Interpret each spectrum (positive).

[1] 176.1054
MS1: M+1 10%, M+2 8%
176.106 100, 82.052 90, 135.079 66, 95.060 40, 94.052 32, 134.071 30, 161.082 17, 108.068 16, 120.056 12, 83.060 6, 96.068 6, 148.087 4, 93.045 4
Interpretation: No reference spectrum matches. Formula: undetermined. Fragments with one fitting formula: 161.082 C8H9N4+, 134.071 C7H8N3+, 120.056 C6H6N3+. Elutes at 4.1 min.

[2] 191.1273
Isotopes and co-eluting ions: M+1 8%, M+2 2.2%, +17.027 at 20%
59.049 100 <C3H7O+>, 149.082 23, 75.044 17 <C3H7O2+>, 57.034 14 <C3H5O+>, 191.129 11 <C9H19O4+ precursor>, 115.075 9 <C6H11O2+>, 97.065 6 <C6H9O+>
Interpretation: C9H19O4+; most likely C9H18O4 as [M+H]+. No structure assigned. Elutes at 4.6 min.

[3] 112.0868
112.087 100 <C5H10N3+ precursor>, 70.053 59, 71.037 58, 71.060 11 <C3H7N2+>, 70.065 7 <C4H8N+>, 95.060 5 <C5H7N2+>, 85.076 5 <C4H9N2+>, 68.050 4 <C4H6N+>, 55.018 3, 59.061 2 <C2H7N2+>, 54.034 2, 70.029 2
Interpretation: C5H10N3+; most likely C5H9N3 as [M+H]+. No structure assigned. The spectrum may be mixed. Elutes at 4.1 min.

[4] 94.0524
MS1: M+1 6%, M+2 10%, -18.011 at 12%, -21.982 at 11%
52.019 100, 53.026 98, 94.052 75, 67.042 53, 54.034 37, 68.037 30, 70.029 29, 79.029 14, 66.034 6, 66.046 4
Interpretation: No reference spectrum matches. Formula: undetermined. Neutral losses: HCN to 67.042. Fragments with one fitting formula: 79.029 C4H3N2+, 66.034 C4H4N+, 54.034 C3H4N+, 52.019 C3H2N+. Elutes at 4.1 min.

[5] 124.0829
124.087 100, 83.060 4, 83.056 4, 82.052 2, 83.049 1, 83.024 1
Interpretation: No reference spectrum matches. Formula: undetermined. The spectrum may be mixed. Elutes at 4.2 min.

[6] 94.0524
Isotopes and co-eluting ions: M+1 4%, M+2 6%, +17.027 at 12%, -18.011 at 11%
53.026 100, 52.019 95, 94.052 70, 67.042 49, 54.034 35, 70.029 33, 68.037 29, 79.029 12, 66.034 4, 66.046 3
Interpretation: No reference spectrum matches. Formula: undetermined. Neutral losses: HCN to 67.042. Fragments with one fitting formula: 79.029 C4H3N2+, 54.034 C3H4N+, 52.019 C3H2N+. Elutes at 4.7 min.

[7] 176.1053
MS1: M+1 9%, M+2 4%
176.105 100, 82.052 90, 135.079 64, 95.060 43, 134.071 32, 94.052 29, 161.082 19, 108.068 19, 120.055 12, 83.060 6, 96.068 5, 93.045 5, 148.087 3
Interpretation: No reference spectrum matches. Formula: undetermined. Fragments with one fitting formula: 161.082 C8H9N4+, 134.071 C7H8N3+, 120.055 C6H6N3+. Elutes at 4.5 min.

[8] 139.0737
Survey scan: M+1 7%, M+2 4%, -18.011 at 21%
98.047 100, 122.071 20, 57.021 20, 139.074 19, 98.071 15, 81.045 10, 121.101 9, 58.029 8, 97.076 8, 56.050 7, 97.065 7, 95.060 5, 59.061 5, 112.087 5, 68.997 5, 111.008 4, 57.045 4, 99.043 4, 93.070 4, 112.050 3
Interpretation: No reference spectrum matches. Formula: undetermined. Fragments with one fitting formula: 122.071 C6H8N3+, 98.071 C4H8N3+, 97.076 C5H9N2+, 97.065 C6H9O+, 95.060 C5H7N2+, 81.045 C4H5N2+, 59.061 C2H7N2+. Elutes at 4.3 min.

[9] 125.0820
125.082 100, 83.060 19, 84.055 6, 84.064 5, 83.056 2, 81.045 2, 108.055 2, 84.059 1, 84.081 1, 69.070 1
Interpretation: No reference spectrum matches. Candidate ion formulas, none certain: C5H9N4+, score 0.86. Top candidate: [M+H]+ of C5H8N4. Under C5H9N4+: fragments: 108.055 C5H6N3+, 84.055 C3H6N3+, 83.060 C4H7N2+, 81.045 C4H5N2+. The spectrum may be mixed. Elutes at 3.7 min.

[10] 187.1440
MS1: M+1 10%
112.099 100, 74.060 91 <C3H8NO+>, 114.091 81 <C6H12NO+>, 187.144 46 <C9H19N2O2+ precursor>, 96.081 33 <C6H10N+>, 154.123 26, 111.092 17 <C6H11N2+>, 59.049 13 <C3H7O+>, 55.054 12 <C4H7+>, 97.089 11, 97.076 10 <C5H9N2+>, 56.050 8 <C3H6N+>, 83.049 8 <C5H7O+>, 72.081 5 <C4H10N+>, 142.123 5 <C8H16NO+>
Interpretation: C9H19N2O2+; most likely C9H18N2O2 as [M+H]+. No structure assigned. Elutes at 5.3 min.
Candidates for C9H18N2O2 [M+H]+, with the chance of each: 0.25 CC1(C)CC(=NO)CC(C)(C)N1O; 0.11 5-ethyl-3-hydroxy-2,2,4,4-tetramethyl-1-oxidoimidazol-1-ium, CCC1=[N+]([O-])C(C)(C)N(O)C1(C)C; 0.07 3-hydroxy-2,2,4,4,6-pentamethyl-1-oxido-5H-pyrimidin-1-ium, CC1=[N+]([O-])C(C)(C)N(O)C(C)(C)C1; 0.05 CC1=[N+]([O-])C(C)C(C)N(O)C1(C)C; 0.52 other

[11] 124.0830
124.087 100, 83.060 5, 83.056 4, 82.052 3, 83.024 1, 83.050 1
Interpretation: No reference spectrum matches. Formula: undetermined. The spectrum may be mixed. Elutes at 3.2 min.

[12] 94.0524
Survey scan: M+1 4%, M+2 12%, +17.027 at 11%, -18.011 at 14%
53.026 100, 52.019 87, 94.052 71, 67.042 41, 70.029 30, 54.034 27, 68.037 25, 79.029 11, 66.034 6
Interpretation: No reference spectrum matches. Formula: undetermined. Neutral losses: HCN to 67.042. Fragments with one fitting formula: 79.029 C4H3N2+, 66.034 C4H4N+, 54.034 C3H4N+, 52.019 C3H2N+. Elutes at 3.6 min.

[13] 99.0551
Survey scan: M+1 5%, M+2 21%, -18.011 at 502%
99.055 100 <C4H7N2O+ precursor>, 82.065 37, 57.045 33 <C2H5N2+>, 58.029 28 <C2H4NO+>, 72.044 22 <C3H6NO+>, 56.050 19 <C3H6N+>, 58.065 18, 82.048 9, 81.070 8, 71.049 3, 55.054 3, 71.060 2 <C3H7N2+>, 54.034 2 <C3H4N+>, 55.037 2, 81.045 1
Interpretation: Composition C4H7N2O+; not identified further. Elutes at 4.6 min.

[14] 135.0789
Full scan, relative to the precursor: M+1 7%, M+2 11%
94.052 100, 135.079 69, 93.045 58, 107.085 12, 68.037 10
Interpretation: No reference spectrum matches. Formula: undetermined. Neutral losses: CO to 107.085. Fragments with one fitting formula: 107.085 C8H11+, 93.045 C5H5N2+. Elutes at 5.0 min.

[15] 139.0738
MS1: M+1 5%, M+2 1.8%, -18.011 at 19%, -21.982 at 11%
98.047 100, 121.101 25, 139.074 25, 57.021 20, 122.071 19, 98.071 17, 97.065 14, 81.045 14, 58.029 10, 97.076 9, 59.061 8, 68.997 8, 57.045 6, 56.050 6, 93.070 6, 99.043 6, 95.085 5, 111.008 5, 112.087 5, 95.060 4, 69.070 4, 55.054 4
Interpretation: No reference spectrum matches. Formula: undetermined. Fragments with one fitting formula: 122.071 C6H8N3+, 98.071 C4H8N3+, 97.076 C5H9N2+, 97.065 C6H9O+, 93.070 C7H9+, 81.045 C4H5N2+, 59.061 C2H7N2+. Elutes at 5.1 min.

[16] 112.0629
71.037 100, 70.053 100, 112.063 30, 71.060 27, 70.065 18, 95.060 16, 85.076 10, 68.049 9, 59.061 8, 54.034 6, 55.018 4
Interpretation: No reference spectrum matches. Formula: undetermined. Neutral losses: C2H2O to 70.053. Fragments with one fitting formula: 95.060 C5H7N2+, 71.060 C3H7N2+, 70.065 C4H8N+, 68.049 C4H6N+, 59.061 C2H7N2+, 54.034 C3H4N+. Often a marker: 70.065 (proline immonium); isomers are possible. The spectrum may be mixed. Elutes at 4.6 min.

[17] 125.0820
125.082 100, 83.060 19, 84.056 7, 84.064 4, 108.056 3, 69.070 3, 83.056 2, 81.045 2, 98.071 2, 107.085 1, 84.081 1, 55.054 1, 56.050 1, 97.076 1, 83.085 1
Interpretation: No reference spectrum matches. Candidate ion formulas, none certain: C5H9N4+, score 0.92. Top candidate: [M+H]+ of C5H8N4. Under C5H9N4+: peaks explained: 108.056 C5H6N3+, 98.071 C4H8N3+, 84.056 C3H6N3+, 83.060 C4H7N2+, 81.045 C4H5N2+, 56.050 C3H6N+. The spectrum may be mixed. Elutes at 4.1 min.

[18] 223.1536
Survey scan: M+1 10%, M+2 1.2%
59.049 100 <C3H7O+>, 177.109 84, 89.060 40 <C4H9O2+>, 58.065 30, 103.075 15 <C5H11O2+>, 140.143 13, 162.086 8, 176.101 7
Interpretation: [M+H]+ of C10H22O5; a weak lead is Tetraglyme, COCCOCCOCCOCCOC or something close to it. Elutes at 5.3 min.
Candidates for C10H22O5 [M+H]+, with the chance of each: 0.34 Tetraglyme, COCCOCCOCCOCCOC; 0.66 other

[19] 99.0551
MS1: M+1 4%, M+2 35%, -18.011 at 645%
99.055 100 <C4H7N2O+ precursor>, 82.065 39, 57.045 33 <C2H5N2+>, 58.029 29 <C2H4NO+>, 56.050 23 <C3H6N+>, 72.044 20 <C3H6NO+>, 58.065 16, 82.048 9, 81.070 7, 71.060 4 <C3H7N2+>, 57.021 3, 55.018 2 <C3H3O+>, 54.034 2 <C3H4N+>, 71.049 2, 55.054 2, 72.081 1
Interpretation: Composition C4H7N2O+; not identified further. Elutes at 3.9 min.

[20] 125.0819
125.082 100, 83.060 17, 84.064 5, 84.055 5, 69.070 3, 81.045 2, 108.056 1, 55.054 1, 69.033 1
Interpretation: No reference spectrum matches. Formula: undetermined. Fragments with one fitting formula: 108.056 C5H6N3+, 84.055 C3H6N3+, 83.060 C4H7N2+, 81.045 C4H5N2+, 69.070 C5H9+, 69.033 C4H5O+, 55.054 C4H7+. The spectrum may be mixed. Elutes at 4.6 min.

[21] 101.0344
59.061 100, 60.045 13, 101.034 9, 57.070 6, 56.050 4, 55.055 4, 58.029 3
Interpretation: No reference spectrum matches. Formula: undetermined. The spectrum may be mixed. Elutes at 3.5 min.

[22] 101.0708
59.061 100 <C2H7N2+>, 101.071 11 <C4H9N2O+ precursor>, 60.045 11 <C2H6NO+>, 57.070 6, 56.050 3, 55.055 3
Interpretation: C4H9N2O+; most likely C4H8N2O as [M+H]+. No structure assigned. The spectrum may be mixed. Elutes at 4.3 min.

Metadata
Species: Mus musculus
Instrument: Thermo Exactive Plus Orbitrap
Sample metadata: genotype: wild type; material: bone marrow-derived macrophages; time: 9 h; treatment: cystine starvation plus LPS; method: HILIC, positive mode; chromatography: HILIC; XBridge BEH Amide (150 x 2.1mm, 2.5um)
Title: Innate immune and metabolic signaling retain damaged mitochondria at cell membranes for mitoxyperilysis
